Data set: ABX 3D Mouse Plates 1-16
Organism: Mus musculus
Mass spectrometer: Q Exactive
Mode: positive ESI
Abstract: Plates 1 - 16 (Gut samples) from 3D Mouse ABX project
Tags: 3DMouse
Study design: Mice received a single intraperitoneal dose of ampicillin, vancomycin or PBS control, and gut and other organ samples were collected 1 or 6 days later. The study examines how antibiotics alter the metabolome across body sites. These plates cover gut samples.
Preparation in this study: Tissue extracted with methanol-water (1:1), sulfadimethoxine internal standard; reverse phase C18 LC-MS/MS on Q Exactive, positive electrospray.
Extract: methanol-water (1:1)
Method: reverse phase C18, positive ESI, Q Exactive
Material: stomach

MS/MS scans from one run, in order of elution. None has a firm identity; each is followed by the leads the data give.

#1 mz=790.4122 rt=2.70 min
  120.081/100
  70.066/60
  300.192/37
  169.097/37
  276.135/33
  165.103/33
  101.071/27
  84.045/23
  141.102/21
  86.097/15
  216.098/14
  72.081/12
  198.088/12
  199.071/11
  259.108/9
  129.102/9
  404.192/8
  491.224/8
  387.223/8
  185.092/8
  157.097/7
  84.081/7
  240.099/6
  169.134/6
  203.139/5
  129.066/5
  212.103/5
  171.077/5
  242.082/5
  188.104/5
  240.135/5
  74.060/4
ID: Ion formula probably C36H56N9O11+.
Annotated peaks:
  m/z 70.066 C4H8N+
  m/z 72.081 C4H10N+
  m/z 74.060 C3H8NO+
  m/z 84.045 C4H6NO+
  m/z 84.081 C5H10N+
  m/z 86.097 C5H12N+
  m/z 101.071 C4H9N2O+
  m/z 120.081 C8H10N+
  m/z 129.066 C5H9N2O2+
  m/z 129.102 C6H13N2O+
  m/z 141.102 C7H13N2O+
  m/z 157.097 C7H13N2O2+
  m/z 165.103 C9H13N2O+
  m/z 169.097 C8H13N2O2+
  m/z 169.134 C9H17N2O+
  m/z 171.077 C7H11N2O3+
  m/z 185.092 C8H13N2O3+
  m/z 188.104 C7H14N3O3+
  m/z 198.088 C8H12N3O3+
  m/z 199.071 C8H11N2O4+
  m/z 203.139 C9H19N2O3+
  m/z 212.103 C9H14N3O3+
  m/z 216.098 C8H14N3O4+
  m/z 240.135 C11H18N3O3+
  m/z 242.082 C14H12NO3+
  m/z 259.108 C14H15N2O3+
  m/z 276.135 C14H18N3O3+
  m/z 300.192 C14H26N3O4+
Chance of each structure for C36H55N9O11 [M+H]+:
  CC(C)CC(NC(=O)C(C)NC(=O)C1CCCN1C(=O)C(CO)NC(=O)C(CCC(N)=O)NC(=O)C(CCC(N)=O)NC(=O)C(N)Cc1ccccc1)C(=O)O (in silico), p=0.11
  something else, p=0.89

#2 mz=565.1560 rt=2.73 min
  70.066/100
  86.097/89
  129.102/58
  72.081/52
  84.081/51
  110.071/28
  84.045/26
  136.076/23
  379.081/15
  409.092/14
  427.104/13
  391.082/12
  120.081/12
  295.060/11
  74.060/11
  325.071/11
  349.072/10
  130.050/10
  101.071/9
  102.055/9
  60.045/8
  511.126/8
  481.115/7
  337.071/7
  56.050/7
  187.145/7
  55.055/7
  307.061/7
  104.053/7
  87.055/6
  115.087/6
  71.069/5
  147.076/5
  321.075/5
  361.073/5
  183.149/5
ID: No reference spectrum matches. No confident formula. Fragments with one fitting formula: 147.076 C5H11N2O3+, 136.076 C8H10NO+, 130.050 C5H8NO3+, 129.102 C6H13N2O+, 120.081 C8H10N+, 115.087 C5H11N2O+, 110.071 C5H8N3+, 102.055 C4H8NO2+, 101.071 C4H9N2O+, 87.055 C3H7N2O+, 86.097 C5H12N+, 84.081 C5H10N+, 84.045 C4H6NO+, 74.060 C3H8NO+, 72.081 C4H10N+, 70.066 C4H8N+, 60.045 C2H6NO+, 56.050 C3H6N+, 55.055 C4H7+. Commonly read as 136.076 (tyrosine immonium), 110.071 (histidine immonium), 86.097 (leucine or isoleucine immonium), though other structures fit.

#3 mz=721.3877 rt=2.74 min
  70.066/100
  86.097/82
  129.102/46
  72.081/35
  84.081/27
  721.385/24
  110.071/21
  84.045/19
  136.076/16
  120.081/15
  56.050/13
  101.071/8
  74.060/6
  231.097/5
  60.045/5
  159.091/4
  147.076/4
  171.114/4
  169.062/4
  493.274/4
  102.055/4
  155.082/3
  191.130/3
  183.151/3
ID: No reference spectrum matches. No confident formula. Fragments with one fitting formula: 136.076 C8H10NO+, 129.102 C6H13N2O+, 120.081 C8H10N+, 110.071 C5H8N3+, 101.071 C4H9N2O+, 86.097 C5H12N+, 84.081 C5H10N+, 84.045 C4H6NO+, 74.060 C3H8NO+, 72.081 C4H10N+, 70.066 C4H8N+, 56.050 C3H6N+. Commonly read as 136.076 (tyrosine immonium), 110.071 (histidine immonium), 86.097 (leucine or isoleucine immonium), though other structures fit.

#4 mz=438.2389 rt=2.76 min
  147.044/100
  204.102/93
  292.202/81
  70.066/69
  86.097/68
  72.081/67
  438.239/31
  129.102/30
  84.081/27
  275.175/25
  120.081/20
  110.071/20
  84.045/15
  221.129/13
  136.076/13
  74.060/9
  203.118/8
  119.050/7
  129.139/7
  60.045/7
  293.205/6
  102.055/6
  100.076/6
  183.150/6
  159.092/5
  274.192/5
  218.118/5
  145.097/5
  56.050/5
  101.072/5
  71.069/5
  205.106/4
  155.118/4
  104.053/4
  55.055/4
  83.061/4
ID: Tentatively Dicoumaroyl Spermidine, O=C(C=Cc1ccc(O)cc1)NCCCCNCCCNC(=O)C=Cc1ccc(O)cc1 (C25H31N3O4, [M+H]+).
Annotated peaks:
  m/z 56.050 C3H6N+
  m/z 60.045 C2H6NO+
  m/z 70.066 C4H8N+
  m/z 72.081 C4H10N+
  m/z 74.060 C3H8NO+
  m/z 84.045 C4H6NO+
  m/z 84.081 C5H10N+
  m/z 86.097 C5H12N+
  m/z 100.076 C5H10NO+
  m/z 101.072 C4H9N2O+
  m/z 102.055 C4H8NO2+
  m/z 110.071 C5H8N3+
  m/z 119.050 C8H7O+
  m/z 120.081 C8H10N+
  m/z 129.102 C6H13N2O+
  m/z 129.139 C7H17N2+
  m/z 136.076 C8H10NO+
  m/z 145.097 C6H13N2O2+
  m/z 147.044 C9H7O2+
  m/z 155.118 C8H15N2O+
  m/z 159.092 C10H11N2+
  m/z 183.150 C10H19N2O+
  m/z 203.118 C12H15N2O+
  m/z 204.102 C12H14NO2+
  m/z 218.118 C13H16NO2+
  m/z 221.129 C12H17N2O2+
  m/z 274.192 C16H24N3O+
  m/z 275.175 C16H23N2O2+
  m/z 292.202 C16H26N3O2+
  m/z 438.239 precursor
Chance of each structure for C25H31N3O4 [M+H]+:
  Dicoumaroyl Spermidine, O=C(C=Cc1ccc(O)cc1)NCCCCNCCCNC(=O)C=Cc1ccc(O)cc1, p=0.66
  O=C1CC(c2ccc(O)cc2)NCCCN(C(=O)C=Cc2ccc(O)cc2)CCCCN1, p=0.05
  NCCCNCCCCN(C(=O)C=Cc1ccc(O)cc1)C(=O)C=Cc1ccc(O)cc1, p=0.03
  something else, p=0.26

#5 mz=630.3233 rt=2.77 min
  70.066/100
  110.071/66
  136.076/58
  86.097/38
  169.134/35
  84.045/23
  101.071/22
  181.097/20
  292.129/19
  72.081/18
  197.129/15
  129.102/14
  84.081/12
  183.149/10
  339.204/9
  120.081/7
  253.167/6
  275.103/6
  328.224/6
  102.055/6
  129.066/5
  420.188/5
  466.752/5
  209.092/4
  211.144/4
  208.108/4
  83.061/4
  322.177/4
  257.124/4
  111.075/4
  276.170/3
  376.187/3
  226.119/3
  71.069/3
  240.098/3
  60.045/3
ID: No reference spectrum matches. No confident formula. Fragments with one fitting formula: 169.134 C9H17N2O+, 136.076 C8H10NO+, 129.102 C6H13N2O+, 129.066 C5H9N2O2+, 120.081 C8H10N+, 110.071 C5H8N3+, 102.055 C4H8NO2+, 101.071 C4H9N2O+, 86.097 C5H12N+, 84.081 C5H10N+, 84.045 C4H6NO+, 72.081 C4H10N+, 70.066 C4H8N+. Commonly read as 136.076 (tyrosine immonium), 110.071 (histidine immonium), 86.097 (leucine or isoleucine immonium), though other structures fit.

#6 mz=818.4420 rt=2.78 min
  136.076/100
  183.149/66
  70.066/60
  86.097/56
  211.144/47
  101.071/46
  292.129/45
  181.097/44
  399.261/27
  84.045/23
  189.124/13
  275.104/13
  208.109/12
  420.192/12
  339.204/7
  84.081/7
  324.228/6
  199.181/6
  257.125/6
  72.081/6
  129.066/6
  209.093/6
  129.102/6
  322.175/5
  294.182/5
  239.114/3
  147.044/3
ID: Ion formula probably C38H60N9O11+.
Annotated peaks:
  m/z 70.066 C4H8N+
  m/z 72.081 C4H10N+
  m/z 84.045 C4H6NO+
  m/z 84.081 C5H10N+
  m/z 86.097 C5H12N+
  m/z 101.071 C4H9N2O+
  m/z 129.066 C5H9N2O2+
  m/z 129.102 C6H13N2O+
  m/z 136.076 C8H10NO+
  m/z 181.097 C9H13N2O2+
  m/z 183.149 C10H19N2O+
  m/z 189.124 C8H17N2O3+
  m/z 199.181 C11H23N2O+
  m/z 208.109 C10H14N3O2+
  m/z 209.093 C10H13N2O3+
  m/z 211.144 C11H19N2O2+
  m/z 292.129 C14H18N3O4+
  m/z 294.182 C15H24N3O3+
  m/z 324.228 C17H30N3O3+

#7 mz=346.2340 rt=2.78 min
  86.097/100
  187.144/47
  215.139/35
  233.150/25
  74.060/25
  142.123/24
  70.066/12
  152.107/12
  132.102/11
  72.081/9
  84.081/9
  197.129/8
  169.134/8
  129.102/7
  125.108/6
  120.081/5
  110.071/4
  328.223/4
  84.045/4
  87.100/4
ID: [M+H]+ of C16H31N3O5; a weak lead is Thr-Leu-Ile, CCC(C)C(NC(=O)C(CC(C)C)NC(=O)C(N)C(C)O)C(=O)O or something close to it. Class: Polypeptides.
Annotated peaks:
  m/z 70.066 C4H8N+
  m/z 72.081 C4H10N+
  m/z 74.060 C3H8NO+
  m/z 84.081 C5H10N+
  m/z 86.097 C5H12N+
  m/z 120.081 C8H10N+
  m/z 125.108 C7H13N2+
  m/z 129.102 C6H13N2O+
  m/z 132.102 C6H14NO2+
  m/z 142.123 C8H16NO+
  m/z 152.107 C9H14NO+
  m/z 169.134 C9H17N2O+
  m/z 187.144 C9H19N2O2+
  m/z 197.129 C10H17N2O2+
  m/z 215.139 C10H19N2O3+
  m/z 233.150 C10H21N2O4+
Chance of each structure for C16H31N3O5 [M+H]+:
  Thr-Ile-Ile, CCC(C)C(NC(=O)C(NC(=O)C(N)C(C)O)C(C)CC)C(=O)O, p=0.13
  Thr-Ile-Leu, CCC(C)C(NC(=O)C(N)C(C)O)C(=O)NC(CC(C)C)C(=O)O, p=0.07
  Thr-Leu-Ile, CCC(C)C(NC(=O)C(CC(C)C)NC(=O)C(N)C(C)O)C(=O)O, p=0.05
  something else, p=0.75

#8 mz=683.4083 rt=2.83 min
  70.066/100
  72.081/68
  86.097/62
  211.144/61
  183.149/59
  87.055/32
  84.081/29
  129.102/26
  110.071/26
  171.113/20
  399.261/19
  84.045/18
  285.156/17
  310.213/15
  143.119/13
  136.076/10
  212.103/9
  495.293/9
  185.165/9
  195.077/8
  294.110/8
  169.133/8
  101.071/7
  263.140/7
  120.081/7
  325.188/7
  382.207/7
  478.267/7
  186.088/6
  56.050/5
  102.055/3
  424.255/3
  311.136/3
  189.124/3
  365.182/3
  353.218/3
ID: Ion formula probably C31H55N8O9+.
Annotated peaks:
  m/z 56.050 C3H6N+
  m/z 70.066 C4H8N+
  m/z 72.081 C4H10N+
  m/z 84.045 C4H6NO+
  m/z 84.081 C5H10N+
  m/z 86.097 C5H12N+
  m/z 87.055 C3H7N2O+
  m/z 101.071 C4H9N2O+
  m/z 110.071 C5H8N3+
  m/z 120.081 C8H10N+
  m/z 129.102 C6H13N2O+
  m/z 136.076 C8H10NO+
  m/z 143.119 C7H15N2O+
  m/z 169.133 C9H17N2O+
  m/z 171.113 C8H15N2O2+
  m/z 183.149 C10H19N2O+
  m/z 185.165 C10H21N2O+
  m/z 186.088 C7H12N3O3+
  m/z 195.077 C9H11N2O3+
  m/z 211.144 C11H19N2O2+
  m/z 212.103 C9H14N3O3+
  m/z 263.140 C14H19N2O3+
  m/z 310.213 C16H28N3O3+
  m/z 478.267 C23H36N5O6+
  m/z 495.293 C23H39N6O6+

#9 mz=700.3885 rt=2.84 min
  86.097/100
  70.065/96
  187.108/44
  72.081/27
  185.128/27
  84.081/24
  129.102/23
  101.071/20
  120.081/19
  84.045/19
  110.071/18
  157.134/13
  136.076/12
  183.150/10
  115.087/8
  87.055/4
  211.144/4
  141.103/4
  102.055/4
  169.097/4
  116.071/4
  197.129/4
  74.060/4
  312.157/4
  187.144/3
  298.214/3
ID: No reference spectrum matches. No confident formula. Fragments with one fitting formula: 157.134 C8H17N2O+, 136.076 C8H10NO+, 120.081 C8H10N+, 115.087 C5H11N2O+, 110.071 C5H8N3+, 101.071 C4H9N2O+, 86.097 C5H12N+, 84.081 C5H10N+, 84.045 C4H6NO+, 72.081 C4H10N+, 70.065 C4H8N+. Commonly read as 120.081 (phenylalanine immonium), 110.071 (histidine immonium), 86.097 (leucine or isoleucine immonium), though other structures fit.

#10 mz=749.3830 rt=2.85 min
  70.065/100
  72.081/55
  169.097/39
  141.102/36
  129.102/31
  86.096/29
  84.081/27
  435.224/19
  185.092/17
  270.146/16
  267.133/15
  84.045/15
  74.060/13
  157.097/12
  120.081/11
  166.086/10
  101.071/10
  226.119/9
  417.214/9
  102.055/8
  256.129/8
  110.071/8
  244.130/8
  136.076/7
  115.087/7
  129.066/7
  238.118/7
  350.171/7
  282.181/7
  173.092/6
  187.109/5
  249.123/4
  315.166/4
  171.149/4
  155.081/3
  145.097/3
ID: Likely formula C34H52N8O11 ([M+H]+, ion C34H53N8O11+).
Annotated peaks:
  m/z 70.065 C4H8N+
  m/z 72.081 C4H10N+
  m/z 74.060 C3H8NO+
  m/z 84.045 C4H6NO+
  m/z 84.081 C5H10N+
  m/z 86.096 C5H12N+
  m/z 101.071 C4H9N2O+
  m/z 102.055 C4H8NO2+
  m/z 110.071 C5H8N3+
  m/z 115.087 C5H11N2O+
  m/z 120.081 C8H10N+
  m/z 129.066 C5H9N2O2+
  m/z 129.102 C6H13N2O+
  m/z 136.076 C8H10NO+
  m/z 141.102 C7H13N2O+
  m/z 157.097 C7H13N2O2+
  m/z 166.086 C9H12NO2+
  m/z 169.097 C8H13N2O2+
  m/z 173.092 C7H13N2O3+
  m/z 185.092 C8H13N2O3+
  m/z 226.119 C10H16N3O3+
  m/z 244.130 C10H18N3O4+
  m/z 249.123 C13H17N2O3+
  m/z 256.129 C11H18N3O4+
  m/z 350.171 C17H24N3O5+

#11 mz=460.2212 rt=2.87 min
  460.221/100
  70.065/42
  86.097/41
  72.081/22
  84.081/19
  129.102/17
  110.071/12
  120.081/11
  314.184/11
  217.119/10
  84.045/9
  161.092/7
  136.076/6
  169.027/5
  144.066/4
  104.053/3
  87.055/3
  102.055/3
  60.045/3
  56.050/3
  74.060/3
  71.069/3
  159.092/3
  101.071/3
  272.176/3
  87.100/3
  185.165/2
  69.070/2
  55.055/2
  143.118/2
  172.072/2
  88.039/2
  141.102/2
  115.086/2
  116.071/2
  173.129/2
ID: Likely formula C25H31N3O4 ([M+Na]+, ion C25H31N3NaO4+).
Annotated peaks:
  m/z 55.055 C4H7+
  m/z 56.050 C3H6N+
  m/z 60.045 C2H6NO+
  m/z 69.070 C5H9+
  m/z 70.065 C4H8N+
  m/z 72.081 C4H10N+
  m/z 74.060 C3H8NO+
  m/z 84.045 C4H6NO+
  m/z 84.081 C5H10N+
  m/z 86.097 C5H12N+
  m/z 87.055 C3H7N2O+
  m/z 88.039 C3H6NO2+
  m/z 101.071 C4H9N2O+
  m/z 102.055 C4H8NO2+
  m/z 110.071 C5H8N3+
  m/z 115.086 C5H11N2O+
  m/z 116.071 C5H10NO2+
  m/z 120.081 C8H10N+
  m/z 129.102 C6H13N2O+
  m/z 136.076 C8H10NO+
  m/z 141.102 C7H13N2O+
  m/z 143.118 C7H15N2O+
  m/z 144.066 C6H10NO3+
  m/z 159.092 C10H11N2+
  m/z 161.092 C6H13N2O3+
  m/z 169.027 C9H6NaO2+
  m/z 172.072 C6H10N3O3+
  m/z 185.165 C10H21N2O+
  m/z 217.119 C9H17N2O4+
  m/z 272.176 C16H22N3O+
  m/z 314.184 C16H25N3NaO2+
  m/z 460.221 precursor
Chance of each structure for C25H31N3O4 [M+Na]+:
  Dicoumaroyl Spermidine, O=C(C=Cc1ccc(O)cc1)NCCCCNCCCNC(=O)C=Cc1ccc(O)cc1, p=0.14
  O=C1CC(c2ccc(O)cc2)NCCCN(C(=O)C=Cc2ccc(O)cc2)CCCCN1, p=0.13
  Lunarine, O=C1CCC23C=CC(=O)NCCCCNCCCNC(=O)C=Cc4ccc(c2c4)OC3C1, p=0.08
  something else, p=0.65

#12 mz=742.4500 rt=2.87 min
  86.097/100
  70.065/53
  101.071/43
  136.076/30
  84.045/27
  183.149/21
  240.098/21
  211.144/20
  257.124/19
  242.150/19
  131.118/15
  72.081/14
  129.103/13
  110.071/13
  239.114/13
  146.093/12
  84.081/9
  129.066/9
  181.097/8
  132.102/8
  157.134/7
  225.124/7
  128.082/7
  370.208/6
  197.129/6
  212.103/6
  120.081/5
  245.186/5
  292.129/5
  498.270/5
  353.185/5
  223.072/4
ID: Ion formula probably C38H60N7O8+. A better scan would help confirm this.
Annotated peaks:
  m/z 70.065 C4H8N+
  m/z 72.081 C4H10N+
  m/z 84.045 C4H6NO+
  m/z 84.081 C5H10N+
  m/z 86.097 C5H12N+
  m/z 101.071 C4H9N2O+
  m/z 110.071 C5H8N3+
  m/z 120.081 C8H10N+
  m/z 128.082 C5H10N3O+
  m/z 129.066 C5H9N2O2+
  m/z 129.103 C6H13N2O+
  m/z 131.118 C6H15N2O+
  m/z 132.102 C6H14NO2+
  m/z 136.076 C8H10NO+
  m/z 146.093 C5H12N3O2+
  m/z 157.134 C8H17N2O+
  m/z 181.097 C9H13N2O2+
  m/z 183.149 C10H19N2O+
  m/z 197.129 C10H17N2O2+
  m/z 211.144 C11H19N2O2+
  m/z 212.103 C9H14N3O3+
  m/z 223.072 C10H11N2O4+
  m/z 225.124 C11H17N2O3+
  m/z 240.098 C10H14N3O4+
  m/z 242.150 C11H20N3O3+
  m/z 245.186 C12H25N2O3+
  m/z 292.129 C14H18N3O4+
  m/z 370.208 C16H28N5O5+

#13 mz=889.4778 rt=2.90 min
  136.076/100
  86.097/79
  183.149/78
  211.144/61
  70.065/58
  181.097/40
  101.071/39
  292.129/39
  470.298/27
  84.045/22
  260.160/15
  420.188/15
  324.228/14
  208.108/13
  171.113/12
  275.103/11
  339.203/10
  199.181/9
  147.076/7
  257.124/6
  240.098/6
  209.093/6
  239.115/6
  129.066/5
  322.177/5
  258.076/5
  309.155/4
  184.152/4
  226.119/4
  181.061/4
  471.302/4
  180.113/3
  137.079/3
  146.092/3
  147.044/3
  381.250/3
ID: Likely formula C41H64N10O12 ([M+H]+, ion C41H65N10O12+). Class: Polypeptides.
Annotated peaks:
  m/z 70.065 C4H8N+
  m/z 84.045 C4H6NO+
  m/z 86.097 C5H12N+
  m/z 101.071 C4H9N2O+
  m/z 129.066 C5H9N2O2+
  m/z 136.076 C8H10NO+
  m/z 147.076 C5H11N2O3+
  m/z 171.113 C8H15N2O2+
  m/z 181.097 C9H13N2O2+
  m/z 183.149 C10H19N2O+
  m/z 199.181 C11H23N2O+
  m/z 208.108 C10H14N3O2+
  m/z 209.093 C10H13N2O3+
  m/z 211.144 C11H19N2O2+
  m/z 239.115 C10H15N4O3+
  m/z 240.098 C10H14N3O4+
  m/z 258.076 C14H12NO4+
  m/z 260.160 C11H22N3O4+
  m/z 292.129 C14H18N3O4+
  m/z 324.228 C17H30N3O3+

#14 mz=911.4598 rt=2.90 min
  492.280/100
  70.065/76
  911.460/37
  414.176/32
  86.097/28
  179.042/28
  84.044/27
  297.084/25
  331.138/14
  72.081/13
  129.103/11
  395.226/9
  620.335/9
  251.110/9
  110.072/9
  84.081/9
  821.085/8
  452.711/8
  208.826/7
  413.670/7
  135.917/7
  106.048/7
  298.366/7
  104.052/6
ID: Likely formula C41H64N10O12 ([M+Na]+, ion C41H64N10NaO12+). This ion alone may not settle the call.
Annotated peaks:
  m/z 70.065 C4H8N+
  m/z 72.081 C4H10N+
  m/z 84.044 C4H6NO+
  m/z 84.081 C5H10N+
  m/z 86.097 C5H12N+
  m/z 110.072 C5H8N3+
  m/z 129.103 C6H13N2O+
  m/z 911.460 precursor

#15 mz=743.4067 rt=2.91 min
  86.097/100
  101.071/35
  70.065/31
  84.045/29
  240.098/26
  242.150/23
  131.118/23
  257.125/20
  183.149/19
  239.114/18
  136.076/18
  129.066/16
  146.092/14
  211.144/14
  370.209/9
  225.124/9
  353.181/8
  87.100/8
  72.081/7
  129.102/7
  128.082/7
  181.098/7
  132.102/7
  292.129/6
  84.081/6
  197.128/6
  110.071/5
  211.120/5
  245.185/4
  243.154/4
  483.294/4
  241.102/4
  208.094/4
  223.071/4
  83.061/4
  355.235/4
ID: Likely formula C34H56N8O9 ([M+Na]+, ion C34H56N8NaO9+). This ion alone may not settle the call.
Annotated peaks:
  m/z 70.065 C4H8N+
  m/z 72.081 C4H10N+
  m/z 84.045 C4H6NO+
  m/z 84.081 C5H10N+
  m/z 86.097 C5H12N+
  m/z 101.071 C4H9N2O+
  m/z 110.071 C5H8N3+
  m/z 128.082 C5H10N3O+
  m/z 129.066 C5H9N2O2+
  m/z 129.102 C6H13N2O+
  m/z 131.118 C6H15N2O+
  m/z 132.102 C6H14NO2+
  m/z 136.076 C8H10NO+
  m/z 146.092 C5H12N3O2+
  m/z 181.098 C9H13N2O2+
  m/z 183.149 C10H19N2O+
  m/z 197.128 C10H17N2O2+
  m/z 211.120 C9H15N4O2+
  m/z 211.144 C11H19N2O2+
  m/z 225.124 C11H17N2O3+
  m/z 239.114 C10H15N4O3+
  m/z 242.150 C11H20N3O3+

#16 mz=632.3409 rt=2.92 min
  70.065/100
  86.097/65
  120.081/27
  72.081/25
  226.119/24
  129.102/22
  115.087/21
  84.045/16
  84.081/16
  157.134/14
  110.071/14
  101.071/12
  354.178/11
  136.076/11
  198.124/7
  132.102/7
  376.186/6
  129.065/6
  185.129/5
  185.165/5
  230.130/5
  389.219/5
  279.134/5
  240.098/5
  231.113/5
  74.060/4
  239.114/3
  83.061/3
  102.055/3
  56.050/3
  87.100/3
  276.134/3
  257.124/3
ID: Ion formula probably C30H46N7O8+.
Annotated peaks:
  m/z 70.065 C4H8N+
  m/z 72.081 C4H10N+
  m/z 74.060 C3H8NO+
  m/z 84.045 C4H6NO+
  m/z 84.081 C5H10N+
  m/z 86.097 C5H12N+
  m/z 101.071 C4H9N2O+
  m/z 110.071 C5H8N3+
  m/z 115.087 C5H11N2O+
  m/z 120.081 C8H10N+
  m/z 129.102 C6H13N2O+
  m/z 132.102 C6H14NO2+
  m/z 136.076 C8H10NO+
  m/z 157.134 C8H17N2O+
  m/z 185.129 C9H17N2O2+
  m/z 185.165 C10H21N2O+
  m/z 198.124 C9H16N3O2+
  m/z 226.119 C10H16N3O3+
  m/z 230.130 C13H16N3O+
  m/z 231.113 C13H15N2O2+
  m/z 240.098 C10H14N3O4+
  m/z 279.134 C14H19N2O4+
  m/z 354.178 C15H24N5O5+
  m/z 376.186 C19H26N3O5+
